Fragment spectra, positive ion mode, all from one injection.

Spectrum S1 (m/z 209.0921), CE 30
209.0926,826 (precursor)|175.1194,299
125.0713,456 (C6H9N2O+ loss of C4H4O2)|123.0921,843 (C7H11N2+ loss of C3H2O3)
109.0763,403 (C6H9N2+)|101.0600,332 (C5H9O2+)
87.0443,1000 (C4H7O2+)|84.0810,320 (C5H10N+)
84.0447,407 (C4H6NO+)|72.0447,518 (C3H6NO+)
Annotation: Likely formula C10H12N2O3 ([M+H]+, ion C10H13N2O3+).

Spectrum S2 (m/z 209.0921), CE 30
209.0927,1000 (precursor)|175.1195,294
125.0713,374 (C6H9N2O+ loss of C4H4O2)|123.0921,882 (C7H11N2+ loss of C3H2O3)
109.0763,466 (C6H9N2+)|101.0600,468 (C5H9O2+)
87.0443,889 (C4H7O2+)|84.0446,395 (C4H6NO+)
72.0446,612 (C3H6NO+)|70.0653,284 (C4H8N+)
Annotation: Likely formula C10H12N2O3 ([M+H]+, ion C10H13N2O3+).

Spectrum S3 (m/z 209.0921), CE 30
209.0927,1000 (precursor)|175.1196,273
125.0714,363 (C6H9N2O+ loss of C4H4O2)|123.0921,792 (C7H11N2+ loss of C3H2O3)
109.0764,574 (C6H9N2+)|101.0601,592 (C5H9O2+)
87.0443,895 (C4H7O2+)|84.0447,364 (C4H6NO+)
72.0446,586 (C3H6NO+)|70.0654,295 (C4H8N+)
Annotation: Likely formula C10H12N2O3 ([M+H]+, ion C10H13N2O3+).

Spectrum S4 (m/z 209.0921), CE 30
209.0926,1000 (precursor)|181.0980,282 (C9H13N2O2+ loss of CO)
125.0713,291 (C6H9N2O+ loss of C4H4O2)|123.0921,672 (C7H11N2+ loss of C3H2O3)
109.0763,710 (C6H9N2+)|101.0600,697 (C5H9O2+)
87.0443,753 (C4H7O2+)|84.0446,369 (C4H6NO+)
72.0446,654 (C3H6NO+)|55.0544,293 (C4H7+)
Annotation: Best ion formula, uncertain: C10H13N2O3+. This scan alone may not settle the call.

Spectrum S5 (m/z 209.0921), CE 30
209.0927,1000 (precursor)|125.0714,269 (C6H9N2O+ loss of C4H4O2)
123.0921,611 (C7H11N2+ loss of C3H2O3)|109.0764,772 (C6H9N2+)
101.0600,678 (C5H9O2+)|87.0443,777 (C4H7O2+)
84.0446,337 (C4H6NO+)|72.0447,621 (C3H6NO+)
70.0654,256 (C4H8N+)|55.0544,304 (C4H7+)
Annotation: Best ion formula, uncertain: C10H13N2O3+. This scan alone may not settle the call.

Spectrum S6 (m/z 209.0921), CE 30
209.0926,1000 (precursor)|181.0978,293 (C9H13N2O2+ loss of CO)
125.0713,217 (C6H9N2O+ loss of C4H4O2)|123.0921,555 (C7H11N2+ loss of C3H2O3)
109.0764,916 (C6H9N2+)|101.0600,874 (C5H9O2+)
87.0443,715 (C4H7O2+)|84.0447,247 (C4H6NO+)
72.0447,738 (C3H6NO+)|55.0544,303 (C4H7+)
Annotation: Best ion formula, uncertain: C10H13N2O3+. This scan alone may not settle the call.

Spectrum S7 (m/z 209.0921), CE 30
209.0926,825 (precursor)|191.0820,221 (C10H11N2O2+ loss of H2O)
181.0976,206 (C9H13N2O2+ loss of CO)|123.0920,468 (C7H11N2+ loss of C3H2O3)
109.0764,1000 (C6H9N2+)|101.0600,726 (C5H9O2+)
87.0443,530 (C4H7O2+)|84.0447,221 (C4H6NO+)
72.0446,627 (C3H6NO+)|55.0544,347 (C4H7+)
Annotation: Best ion formula, uncertain: C10H13N2O3+. This scan alone may not settle the call.

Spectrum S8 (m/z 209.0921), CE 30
209.0925,911 (precursor)|191.0818,233 (C10H11N2O2+ loss of H2O)
181.0978,232 (C9H13N2O2+ loss of CO)|123.0921,402 (C7H11N2+ loss of C3H2O3)
109.0763,1000 (C6H9N2+)|101.0600,908 (C5H9O2+)
87.0443,474 (C4H7O2+)|84.0446,209 (C4H6NO+)
72.0446,656 (C3H6NO+)|55.0544,393 (C4H7+)
Annotation: Best ion formula, uncertain: C10H13N2O3+. This scan alone may not settle the call.

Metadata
Mass spectrometer: Thermo Orbitrap Exploris 480
Clinical group: ME/CFS patient
Extract: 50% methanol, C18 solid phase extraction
Material: feces
Sample metadata: condition: MECFS; sample source: Fecal sample; chromatography: Reversed phase; CORTECS UPLC T3 (50 x 2.1mm, 1.6um)
Data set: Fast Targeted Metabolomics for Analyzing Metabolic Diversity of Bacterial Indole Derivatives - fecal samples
